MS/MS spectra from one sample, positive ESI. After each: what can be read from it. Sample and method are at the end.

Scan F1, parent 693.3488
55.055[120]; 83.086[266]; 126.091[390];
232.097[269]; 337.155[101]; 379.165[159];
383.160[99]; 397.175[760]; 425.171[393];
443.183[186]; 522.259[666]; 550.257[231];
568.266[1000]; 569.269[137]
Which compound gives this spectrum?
Low-mass fragments fit 83.086 C6H11+, 55.055 C4H7+. It comes off at 186 s.

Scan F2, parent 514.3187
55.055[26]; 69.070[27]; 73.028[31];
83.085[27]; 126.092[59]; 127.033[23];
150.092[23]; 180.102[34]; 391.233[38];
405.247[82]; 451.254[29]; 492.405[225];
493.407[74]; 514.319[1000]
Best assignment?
Low-mass fragments fit 150.092 C9H12NO+, 126.092 C7H12NO+, 83.085 C6H11+, 73.028 C3H5O2+, 69.070 C5H9+, 55.055 C4H7+. It comes off at 185 s.

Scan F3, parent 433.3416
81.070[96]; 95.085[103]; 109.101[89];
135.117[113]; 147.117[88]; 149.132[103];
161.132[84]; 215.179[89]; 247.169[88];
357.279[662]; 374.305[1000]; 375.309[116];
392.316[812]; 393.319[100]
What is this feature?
Tentative composition C26H45N2O3+. This ion alone may not settle the call. It comes off at 189 s.
Annotated peaks: 81.070: C6H9+; 95.085: C7H11+; 109.101: C8H13+; 135.117: C10H15+; 147.117: C11H15+; 149.132: C11H17+; 161.132: C12H17+; 215.179: C16H23+; 247.169: C16H23O2+ (C10H22N2O lost); 357.279: C24H37O2+ (C2H8N2O lost); 374.305: C24H40NO2+ (C2H5NO lost); 392.316: C24H42NO3+ (C2H3N lost)

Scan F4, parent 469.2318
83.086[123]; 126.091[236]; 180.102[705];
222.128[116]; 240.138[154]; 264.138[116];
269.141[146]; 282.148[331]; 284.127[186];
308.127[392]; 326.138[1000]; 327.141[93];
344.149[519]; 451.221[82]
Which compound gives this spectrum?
Tentative composition C26H33N2O6+. It comes off at 189 s.
Annotated peaks: 83.086: C6H11+; 126.091: C7H12NO+; 180.102: C10H14NO2+; 222.128: C16H16N+; 240.138: C16H18NO+; 264.138: C18H18NO+; 269.141: C17H19NO2+•; 282.148: C18H20NO2+ (C8H13NO4 lost); 284.127: C17H18NO3+ (C9H15NO3 lost); 308.127: C19H18NO3+ (C7H15NO3 lost); 326.138: C19H20NO4+ (C7H13NO2 lost); 344.149: C19H22NO5+ (C7H11NO lost); 451.221: C26H31N2O5+ (H2O lost)

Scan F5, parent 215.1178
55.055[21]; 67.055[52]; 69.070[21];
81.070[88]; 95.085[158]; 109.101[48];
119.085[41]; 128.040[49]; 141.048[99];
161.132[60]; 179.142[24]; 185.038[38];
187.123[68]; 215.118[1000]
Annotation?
Tentative composition C13H15N2O+. It comes off at 183 s.
Annotated peaks: 55.055: C4H7+ (C9H8N2O lost); 67.055: C5H7+ (C8H8N2O lost); 69.070: C5H9+ (C8H6N2O lost); 81.070: C6H9+ (C7H6N2O lost); 95.085: C7H11+ (C6H4N2O lost); 119.085: C9H11+ (C4H4N2O lost); 187.123: C12H15N2+ (CO lost); 215.118: precursor

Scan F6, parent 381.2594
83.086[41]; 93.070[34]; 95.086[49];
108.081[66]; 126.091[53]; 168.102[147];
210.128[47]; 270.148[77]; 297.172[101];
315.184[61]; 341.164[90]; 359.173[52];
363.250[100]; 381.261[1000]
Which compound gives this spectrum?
Precursor loses H2O to 363.250. Low-mass fragments fit 108.081 C7H10N+, 95.086 C7H11+, 93.070 C7H9+, 83.086 C6H11+. It comes off at 187 s.

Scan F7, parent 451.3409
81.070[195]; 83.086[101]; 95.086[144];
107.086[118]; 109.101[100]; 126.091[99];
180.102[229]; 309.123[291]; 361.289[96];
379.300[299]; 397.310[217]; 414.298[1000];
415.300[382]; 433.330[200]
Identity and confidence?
Tentative composition C27H47O5+. Some main peaks are unassigned, so the spectrum may be mixed. It comes off at 188 s.

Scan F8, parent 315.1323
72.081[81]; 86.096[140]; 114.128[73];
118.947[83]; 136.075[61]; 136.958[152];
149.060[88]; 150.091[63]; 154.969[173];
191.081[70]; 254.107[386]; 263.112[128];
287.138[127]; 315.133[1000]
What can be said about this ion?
The ion is C17H19N2O4+. A better scan would help confirm this. It comes off at 184 s.

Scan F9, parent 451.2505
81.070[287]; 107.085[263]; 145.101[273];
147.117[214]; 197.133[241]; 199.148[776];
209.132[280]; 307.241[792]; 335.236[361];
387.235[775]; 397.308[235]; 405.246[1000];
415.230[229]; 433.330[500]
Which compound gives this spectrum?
Precursor loses 2 H2O to 415.230, CH2O2 to 405.246, CH2O2 + H2O to 387.235. Ranked ion formulas (unconfirmed): C25H39O5S+ (score 0.52, explains 86%). The first would be C25H38O5S as [M+H]+. Assuming C25H39O5S+: main product ions: 415.230 C25H35O3S+, 405.246 C24H37O3S+, 387.235 C24H35O2S+, 335.236 C24H31O+, 307.241 C23H31+, 209.132 C16H17+, 199.148 C15H19+, 197.133 C15H17+, 147.117 C11H15+, 145.101 C11H13+, 107.085 C8H11+, 81.070 C6H9+. It comes off at 185 s.

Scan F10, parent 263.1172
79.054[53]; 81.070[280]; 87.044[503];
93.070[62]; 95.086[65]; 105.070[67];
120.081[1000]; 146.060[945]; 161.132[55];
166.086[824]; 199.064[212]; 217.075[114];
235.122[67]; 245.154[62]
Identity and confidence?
Precursor loses C2H6O to 217.075. Low-mass fragments fit 120.081 C8H10N+, 105.070 C8H9+, 95.086 C7H11+, 93.070 C7H9+, 87.044 C4H7O2+, 81.070 C6H9+, 79.054 C6H7+. It comes off at 191 s.

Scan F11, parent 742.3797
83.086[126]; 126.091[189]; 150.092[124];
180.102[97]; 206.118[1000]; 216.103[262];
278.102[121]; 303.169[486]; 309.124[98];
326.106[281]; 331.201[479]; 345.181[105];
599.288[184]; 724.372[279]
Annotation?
Likely formula C41H51N5O8 ([M+H]+, ion C41H52N5O8+). It comes off at 182 s.
Annotated peaks: 83.086: C6H11+; 126.091: C7H12NO+; 150.092: C9H12NO+; 180.102: C10H14NO2+; 206.118: C12H16NO2+; 216.103: C13H14NO2+; 303.169: C17H23N2O3+; 309.124: C18H17N2O3+; 331.201: C19H27N2O3+; 345.181: C19H25N2O4+; 724.372: C41H50N5O7+ (H2O lost)

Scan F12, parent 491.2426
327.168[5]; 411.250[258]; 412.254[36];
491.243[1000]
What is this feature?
Likely formula C25H40O6S ([M+Na]+, ion C25H40NaO6S+). This ion alone may not settle the call. It comes off at 185 s.
Annotated peaks: 411.250: C24H36NaO4+ (CH4O2S lost); 491.243: precursor

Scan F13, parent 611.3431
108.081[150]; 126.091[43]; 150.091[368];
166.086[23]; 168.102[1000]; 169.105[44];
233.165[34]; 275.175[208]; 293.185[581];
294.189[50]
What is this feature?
Tentative composition C33H47N4O7+. A better scan would help confirm this. It comes off at 188 s.
Annotated peaks: 108.081: C7H10N+; 126.091: C7H12NO+; 150.091: C9H12NO+; 168.102: C9H14NO2+; 275.175: C16H23N2O2+; 293.185: C16H25N2O3+

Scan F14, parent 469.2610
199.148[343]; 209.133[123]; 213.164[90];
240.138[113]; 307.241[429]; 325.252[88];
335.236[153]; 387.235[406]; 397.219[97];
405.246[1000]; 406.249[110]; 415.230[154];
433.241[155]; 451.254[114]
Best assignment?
Tentative composition C25H41O6S+. It comes off at 184 s.
Annotated peaks: 199.148: C15H19+; 209.133: C16H17+; 213.164: C16H21+; 307.241: C23H31+ (C2H10O6S lost); 325.252: C23H33O+ (C2H8O5S lost); 335.236: C24H31O+ (CH10O5S lost); 387.235: C24H35O2S+ (CH6O4 lost); 397.219: C25H33O2S+ (H8O4 lost); 405.246: C24H37O3S+ (CH2O2 + H2O lost); 415.230: C25H35O3S+ (3 H2O lost); 433.241: C25H37O4S+ (2 H2O lost); 451.254: C25H39O5S+ (H2O lost)

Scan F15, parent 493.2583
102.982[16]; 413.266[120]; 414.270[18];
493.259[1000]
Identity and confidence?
Likely formula C25H42O6S ([M+Na]+, ion C25H42NaO6S+). This ion alone may not settle the call. It comes off at 192 s.
Annotated peaks: 102.982: CH4NaO2S+; 413.266: C24H38NaO4+ (CH4O2S lost); 493.259: precursor

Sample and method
Source given for the study: environmental samples
Mass spectrometer: Q Exactive
Preparation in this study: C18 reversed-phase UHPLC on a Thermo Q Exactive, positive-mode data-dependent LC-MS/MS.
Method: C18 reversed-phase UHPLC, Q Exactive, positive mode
Project: EMP 500 Metabolomics
Tags: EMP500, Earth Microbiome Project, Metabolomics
